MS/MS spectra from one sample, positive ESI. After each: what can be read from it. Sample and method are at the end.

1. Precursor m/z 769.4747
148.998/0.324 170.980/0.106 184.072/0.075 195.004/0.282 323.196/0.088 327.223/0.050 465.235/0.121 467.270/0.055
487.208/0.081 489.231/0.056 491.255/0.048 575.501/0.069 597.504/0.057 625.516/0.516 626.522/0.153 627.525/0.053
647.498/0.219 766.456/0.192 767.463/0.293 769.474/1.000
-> Best ion formula, uncertain: C43H71NaO8P+. Retention time: 9.2 min.

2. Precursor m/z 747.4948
95.087/0.081(C7H11+) 109.100/0.039 123.117/0.041(C9H15+) 148.997/1.000(C2H7NaO4P+) 167.007/0.112 183.043/0.052 465.242/0.114(C25H38O6P+) 466.242/0.070
467.251/0.032 488.224/0.037 575.512/0.067 596.479/0.032 597.485/0.033 599.504/0.168 600.506/0.127 601.512/0.077
618.463/0.052 619.468/0.076 620.480/0.043 621.485/0.470 622.492/0.201 623.499/0.057(C39H68NaO4+) 625.520/0.208(C39H70NaO4+) 626.525/0.060
743.457/0.041 744.463/0.362 745.473/0.213 747.495/0.554(C41H73NaO8P+ precursor)
-> C41H73NaO8P+; most likely C41H73O8P as [M+Na]+. No structure assigned. Likely class: Glycerophospholipids. Estimated probability 0.94. Retention time: 9.3 min.
Ranked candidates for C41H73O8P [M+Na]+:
- CCC=CCC=CCC=CCCCCCCCC(=O)OC(COC(=O)CCCCCCCC=CCCCCCCCC)COP(=O)(O)OCC, p=0.24
- CCCC=CCC=CCCCCCCCC(=O)OCC(COP(=O)(O)OCC)OC(=O)CCCCCCCCCC=CCC=CCCCCC, p=0.07
- none of these, p=0.69

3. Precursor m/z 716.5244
81.070/0.032 93.069/0.019 95.086/0.037 107.088/0.030 109.101/0.036 121.101/0.027 123.117/0.039 135.117/0.045(C10H15+)
148.997/0.219 167.009/0.027 183.043/0.082(C5H12O5P+) 239.238/0.056(C16H31O+) 261.221/0.049(C18H29O+) 313.277/0.064 317.244/0.020 335.259/0.030
461.267/0.018 465.240/0.037 573.356/0.021 573.490/1.000(C37H65O4+) 574.491/0.424 575.496/0.119 576.505/0.017 587.513/0.024
595.469/0.268(C32H68O7P+) 599.504/0.025 601.523/0.018 621.489/0.017
-> Best ion formula, uncertain: C39H75NO8P+. Estimated probability 0.76. Retention time: 9.4 min.
Ranked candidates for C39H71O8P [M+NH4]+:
- CCC=CCC=CCC=CCCCCCCCC(=O)OC(COC(=O)CCCCCCCCCCCCCCC)COP(=O)(O)OCC, p=0.30
- none of these, p=0.70

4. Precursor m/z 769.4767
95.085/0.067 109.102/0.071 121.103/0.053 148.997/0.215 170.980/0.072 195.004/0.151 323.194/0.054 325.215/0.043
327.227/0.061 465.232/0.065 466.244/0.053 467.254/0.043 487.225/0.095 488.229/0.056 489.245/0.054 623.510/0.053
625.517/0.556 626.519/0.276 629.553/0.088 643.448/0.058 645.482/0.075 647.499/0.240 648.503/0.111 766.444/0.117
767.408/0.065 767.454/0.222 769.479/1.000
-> Best ion formula, uncertain: C43H71NaO8P+. Retention time: 9.5 min.

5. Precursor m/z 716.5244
81.072/0.028 85.101/0.029 93.071/0.036 95.085/0.057(C7H11+) 109.102/0.068(C8H13+) 121.102/0.057(C9H13+) 123.117/0.029 135.117/0.064(C10H15+)
145.099/0.028 148.998/0.310 155.011/0.033 159.115/0.025 183.040/0.087 201.055/0.024 239.236/0.057 261.221/0.100(C18H29O+)
313.272/0.039 317.244/0.031 327.289/0.057(C20H39O3+) 335.257/0.050(C21H35O3+) 465.240/0.028 573.489/1.000(C37H65O4+) 574.493/0.354 575.498/0.075
587.505/0.556(C38H67O4+) 588.506/0.292 589.512/0.058 595.472/0.220(C32H68O7P+)
-> Best ion formula, uncertain: C39H75NO8P+. Estimated probability 0.76. Retention time: 9.8 min.
Ranked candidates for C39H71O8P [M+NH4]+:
- CCC=CCC=CCC=CCCCCCCCC(=O)OC(COC(=O)CCCCCCCCCCCCCCC)COP(=O)(O)OCC, p=0.30
- none of these, p=0.70

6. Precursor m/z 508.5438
256.264/0.072(C16H34NO+) 284.291/0.039 508.544/1.000(C34H70NO+ precursor)
-> C34H70NO+; most likely C34H69NO as [M+H]+. No structure assigned. Estimated probability 0.79. Retention time: 9.9 min.
Ranked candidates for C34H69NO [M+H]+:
- N-octadecylhexadecanamide, CCCCCCCCCCCCCCCCCCNC(=O)CCCCCCCCCCCCCCC, p=0.30
- N-hexadecyloctadecanamide, CCCCCCCCCCCCCCCCCC(=O)NCCCCCCCCCCCCCCCC, p=0.23
- none of these, p=0.47

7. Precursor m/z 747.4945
95.083/0.044 121.101/0.063(C9H13+) 133.101/0.038 135.114/0.071 147.117/0.033 148.997/1.000(C2H7NaO4P+) 150.003/0.053 167.008/0.060(C2H9NaO5P+)
301.213/0.047(C18H30NaO2+) 323.185/0.036 465.243/0.129(C25H38O6P+) 466.242/0.111 467.256/0.035 487.215/0.045 488.227/0.036 599.502/0.229
600.506/0.097 601.515/0.089(C37H70NaO4+) 618.457/0.051 619.474/0.061 621.486/0.468 622.488/0.251 623.494/0.104 625.525/0.118
743.455/0.043 744.463/0.647 745.471/0.328 747.495/0.593(C41H73NaO8P+ precursor)
-> C41H73NaO8P+; most likely C41H73O8P as [M+Na]+. No structure assigned. Likely class: Glycerophospholipids. Estimated probability 0.95. Retention time: 9.9 min.
Ranked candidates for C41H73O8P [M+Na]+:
- CCC=CCC=CCC=CCCCCCCCC(=O)OC(COC(=O)CCCCCCCC=CCCCCCCCC)COP(=O)(O)OCC, p=0.24
- CCCC=CCC=CCCCCCCCC(=O)OCC(COP(=O)(O)OCC)OC(=O)CCCCCCCCCC=CCC=CCCCCC, p=0.07
- none of these, p=0.69

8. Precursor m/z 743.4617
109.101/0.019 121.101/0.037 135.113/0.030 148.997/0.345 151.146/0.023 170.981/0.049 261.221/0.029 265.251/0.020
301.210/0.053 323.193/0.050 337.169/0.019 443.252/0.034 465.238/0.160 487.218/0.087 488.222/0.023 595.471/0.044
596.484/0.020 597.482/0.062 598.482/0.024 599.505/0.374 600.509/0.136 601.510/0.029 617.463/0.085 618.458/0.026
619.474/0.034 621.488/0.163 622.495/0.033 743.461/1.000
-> By mass alone: 135.113 C5H15N2O2+, 121.101 C9H13+, 109.101 C8H13+. No formula scored well. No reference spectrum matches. Retention time: 10.0 min.

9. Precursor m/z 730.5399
95.086/0.061(C7H11+) 109.102/0.047(C8H13+) 135.115/0.051 148.997/0.391 183.042/0.094(C5H12O5P+) 261.222/0.043(C18H29O+) 327.292/0.067 335.261/0.076
465.238/0.043 587.502/1.000(C38H67O4+) 588.506/0.320 589.516/0.092 601.503/0.079 609.486/0.278(C33H70O7P+)
-> Best ion formula, uncertain: C40H77NO8P+. Estimated probability 0.69. Retention time: 10.1 min.
Ranked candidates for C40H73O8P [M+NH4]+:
- CCC=CCC=CCC=CCCCCCCCC(=O)OC(COC(=O)CCCCCCCCCCCCCCCC)COP(=O)(O)OCC, p=0.49
- none of these, p=0.51

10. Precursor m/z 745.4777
121.103/0.051 148.997/0.669(C2H7NaO4P+) 167.011/0.086 301.212/0.088(C18H30NaO2+) 323.201/0.058(C22H27O2+) 443.254/0.049 465.238/0.197(C23H39NaO6P+) 466.247/0.060
468.259/0.064 487.219/0.111 597.491/0.170(C39H65O4+) 598.490/0.090 599.509/0.165 600.507/0.055 617.455/0.082 619.470/0.344
620.479/0.193 621.483/0.216(C39H66NaO4+) 622.489/0.082 743.351/0.085 743.460/1.000 745.475/0.407(C41H71NaO8P+ precursor)
-> C41H71NaO8P+; most likely C41H71O8P as [M+Na]+. No structure assigned. Likely class: Glycerophospholipids. Estimated probability 0.89. Retention time: 10.4 min.
Ranked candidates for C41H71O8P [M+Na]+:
- CCC=CCC=CCC=CCCCCCCCC(=O)OC(COC(=O)CCCCCCCC=CCC=CCCCCC)COP(=O)(O)OCC, p=0.30
- none of these, p=0.70

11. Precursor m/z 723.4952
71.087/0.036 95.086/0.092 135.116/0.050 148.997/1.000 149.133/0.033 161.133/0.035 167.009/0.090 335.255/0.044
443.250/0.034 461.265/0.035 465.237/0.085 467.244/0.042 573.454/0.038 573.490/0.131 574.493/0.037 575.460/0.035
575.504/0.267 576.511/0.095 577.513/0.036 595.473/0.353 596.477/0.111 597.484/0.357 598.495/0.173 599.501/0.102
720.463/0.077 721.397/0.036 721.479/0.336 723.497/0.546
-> Ion formula C41H72O8P+; adduct and structure open. This ion alone may not settle the call. Retention time: 10.7 min.

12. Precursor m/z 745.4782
148.998/0.278(C2H7NaO4P+) 170.978/0.089 301.213/0.100(C18H30NaO2+) 302.216/0.025 325.216/0.055(C22H29O2+) 443.254/0.031 465.232/0.071 466.240/0.051
467.253/0.081(C23H41NaO6P+) 487.222/0.037(C25H37NaO6P+) 489.229/0.072 490.241/0.031 597.481/0.050 599.503/0.030 600.518/0.029 619.471/0.077
620.466/0.028 621.483/0.053(C39H66NaO4+) 743.461/0.370 745.478/1.000(C41H71NaO8P+ precursor)
-> C41H71NaO8P+; most likely C41H71O8P as [M+Na]+. No structure assigned. Likely class: Glycerophospholipids. This scan alone may not settle the call. Estimated probability 0.86. Retention time: 10.8 min.
Ranked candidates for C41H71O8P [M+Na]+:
- CCC=CCC=CCC=CCCCCCCCC(=O)OC(COC(=O)CCCCCCCC=CCC=CCCCCC)COP(=O)(O)OCC, p=0.30
- none of these, p=0.70

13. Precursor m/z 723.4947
148.997/1.000(C2H7NaO4P+) 150.001/0.043 167.009/0.108 263.238/0.043(C18H31O+) 443.254/0.057 465.236/0.045(C23H39NaO6P+) 467.255/0.154(C23H41NaO6P+) 468.261/0.043
573.487/0.052 575.500/0.268(C35H68NaO4+) 576.504/0.126 595.470/0.161 596.474/0.040 597.486/0.601 598.485/0.255 599.502/0.063(C37H68NaO4+)
685.439/0.053 721.484/0.123 723.498/0.775(C39H73NaO8P+ precursor)
-> [M+Na]+ of C39H73O8P; a weak lead is CCCCCC=CCC=CCCCCCCCC(=O)OCC(COP(=O)(O)OCC)OC(=O)CCCCCCCCCCCCCCC or something close to it. Likely class: Glycerophospholipids. Estimated probability 0.53. Retention time: 11.4 min.
Ranked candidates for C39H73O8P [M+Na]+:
- 1-palmitoyl-2-linoleoyl-glycero-3-phosphoethanol, CCCCCC=CCC=CCCCCCCCC(=O)OC(COC(=O)CCCCCCCCCCCCCCC)COP(=O)(O)OCC, p=0.30
- CCCCCC=CCC=CCCCCCCCC(=O)OCC(COP(=O)(O)OCC)OC(=O)CCCCCCCCCCCCCCC, p=0.20
- CCCCCC=CCC=CCCCCCCCC(=O)OC(COC(=O)C(C)CCCCCCCCCCCCC)COP(=O)(O)OCC, p=0.04
- none of these, p=0.46

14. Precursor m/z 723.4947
81.071/0.030 95.085/0.027 148.997/1.000(C2H7NaO4P+) 150.001/0.032 158.963/0.030 167.007/0.068 226.952/0.076 239.237/0.028
263.240/0.040 317.899/0.045 443.254/0.058 467.253/0.080(C23H41NaO6P+) 573.486/0.058 574.491/0.033 575.504/0.272 576.505/0.124
577.512/0.084 578.510/0.027 595.470/0.111 596.473/0.050 597.484/0.533 598.488/0.221 599.493/0.065 600.493/0.025
601.519/0.035 615.501/0.028 721.477/0.102 723.494/0.711(C39H73NaO8P+ precursor)
-> [M+Na]+ of C39H73O8P; a weak lead is CCCCCC=CCC=CCCCCCCCC(=O)OCC(COP(=O)(O)OCC)OC(=O)CCCCCCCCCCCCCCC or something close to it. Likely class: Glycerophospholipids. Estimated probability 0.53. Retention time: 12.2 min.
Ranked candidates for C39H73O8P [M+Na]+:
- 1-palmitoyl-2-linoleoyl-glycero-3-phosphoethanol, CCCCCC=CCC=CCCCCCCCC(=O)OC(COC(=O)CCCCCCCCCCCCCCC)COP(=O)(O)OCC, p=0.30
- CCCCCC=CCC=CCCCCCCCC(=O)OCC(COP(=O)(O)OCC)OC(=O)CCCCCCCCCCCCCCC, p=0.20
- CCCCCC=CCC=CCCCCCCCC(=O)OC(COC(=O)C(C)CCCCCCCCCCCCC)COP(=O)(O)OCC, p=0.04
- none of these, p=0.46

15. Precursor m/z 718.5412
81.069/0.030 95.086/0.054(C7H11+) 109.103/0.055 120.964/0.032 148.998/0.138 163.146/0.037 183.041/0.159(C5H12O5P+) 239.236/0.054(C16H31O+)
261.221/0.030 263.234/0.051 313.277/0.058 337.276/0.062 459.183/0.044 573.492/0.201 574.489/0.111 575.406/0.043(C31H60O7P+)
575.506/1.000(C37H67O4+) 576.508/0.513 577.510/0.095 595.472/0.068(C32H68O7P+) 597.481/0.093 599.501/0.040 600.508/0.060 601.511/0.099
621.479/0.034 623.474/0.036 715.426/0.066 716.443/0.039
-> Ion formula C39H77NO8P+; adduct and structure open. Likely class: Glycerophospholipids. This scan alone may not settle the call. Estimated probability 0.98. Retention time: 12.2 min.

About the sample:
Source given for the study: food metagenome
Instrument: maXis
Preparation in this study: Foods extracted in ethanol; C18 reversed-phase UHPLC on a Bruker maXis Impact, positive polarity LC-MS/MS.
Dose: 10x dilution
Method: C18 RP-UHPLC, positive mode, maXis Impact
Extract: ethanol
Material: food
Study: FOOD Project - Plate 1
